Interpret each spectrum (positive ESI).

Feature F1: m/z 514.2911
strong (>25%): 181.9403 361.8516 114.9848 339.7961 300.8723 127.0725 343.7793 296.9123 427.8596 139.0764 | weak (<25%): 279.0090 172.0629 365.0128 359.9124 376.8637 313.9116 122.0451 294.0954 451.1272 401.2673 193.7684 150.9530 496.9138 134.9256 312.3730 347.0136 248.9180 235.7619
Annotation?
Small ions: 172.0629 C8H6N5+, 139.0764 C8H11O2+. Eluted at 1084 s.

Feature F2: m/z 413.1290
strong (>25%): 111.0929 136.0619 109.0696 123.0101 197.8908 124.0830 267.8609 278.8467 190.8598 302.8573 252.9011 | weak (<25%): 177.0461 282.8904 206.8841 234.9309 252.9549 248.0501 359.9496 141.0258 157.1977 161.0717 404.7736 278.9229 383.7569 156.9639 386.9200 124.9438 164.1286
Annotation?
Small ions: 164.1286 C7H18NO3+, 136.0619 C5H6N5+. Commonly read as 136.0619 (protonated adenine), though other structures fit. Eluted at 1085 s.

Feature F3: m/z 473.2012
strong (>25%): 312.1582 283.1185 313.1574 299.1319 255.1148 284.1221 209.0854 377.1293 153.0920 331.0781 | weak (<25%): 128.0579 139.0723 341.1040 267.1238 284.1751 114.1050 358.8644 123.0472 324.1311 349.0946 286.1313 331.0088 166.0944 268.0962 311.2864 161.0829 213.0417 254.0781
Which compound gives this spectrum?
Small ions: 161.0829 C8H9N4+, 153.0920 C9H13O2+. Eluted at 1117 s.

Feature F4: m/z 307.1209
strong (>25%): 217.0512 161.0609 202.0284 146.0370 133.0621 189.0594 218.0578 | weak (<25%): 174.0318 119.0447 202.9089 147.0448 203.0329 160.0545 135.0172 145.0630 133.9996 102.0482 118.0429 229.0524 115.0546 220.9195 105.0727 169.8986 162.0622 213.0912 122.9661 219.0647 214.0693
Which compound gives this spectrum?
Small ions: 115.0546 C9H7+. Eluted at 1121 s.

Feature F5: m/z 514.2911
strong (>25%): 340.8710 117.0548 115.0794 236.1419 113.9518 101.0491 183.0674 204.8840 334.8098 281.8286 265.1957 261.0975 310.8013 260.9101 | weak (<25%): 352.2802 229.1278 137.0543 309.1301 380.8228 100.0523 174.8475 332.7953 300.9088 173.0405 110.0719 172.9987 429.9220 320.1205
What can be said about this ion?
Small ions: 117.0548 C5H9O3+, 110.0719 C5H8N3+. Eluted at 1139 s.

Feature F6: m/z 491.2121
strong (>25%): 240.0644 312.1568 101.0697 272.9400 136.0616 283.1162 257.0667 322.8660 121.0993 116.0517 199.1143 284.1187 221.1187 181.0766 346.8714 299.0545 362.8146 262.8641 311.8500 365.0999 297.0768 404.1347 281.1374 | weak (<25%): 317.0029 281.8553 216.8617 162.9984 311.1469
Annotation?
Precursor loses C6H12O6 to 311.1469. Eluted at 1150 s.

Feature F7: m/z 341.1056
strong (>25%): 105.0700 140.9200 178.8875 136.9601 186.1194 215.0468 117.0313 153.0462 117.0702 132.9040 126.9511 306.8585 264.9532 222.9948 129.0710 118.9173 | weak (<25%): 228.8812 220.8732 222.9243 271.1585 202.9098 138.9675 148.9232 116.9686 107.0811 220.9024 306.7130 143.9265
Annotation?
Small ions: 117.0702 C9H9+, 105.0700 C8H9+. Eluted at 1188 s.

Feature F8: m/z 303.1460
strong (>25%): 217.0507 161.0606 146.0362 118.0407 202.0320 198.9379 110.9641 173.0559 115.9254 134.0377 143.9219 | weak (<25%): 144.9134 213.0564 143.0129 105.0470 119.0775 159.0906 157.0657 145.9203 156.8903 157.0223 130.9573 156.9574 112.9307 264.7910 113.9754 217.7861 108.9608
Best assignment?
Small ions: 118.0407 C6H4N3+. Eluted at 1253 s.

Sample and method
Listed for the study as a whole: Human, Rat, Mouse, Monkey
Mass spectrometer: 6530 QTOF/MS
Material: liver microsomes
Time: 4 h
Title: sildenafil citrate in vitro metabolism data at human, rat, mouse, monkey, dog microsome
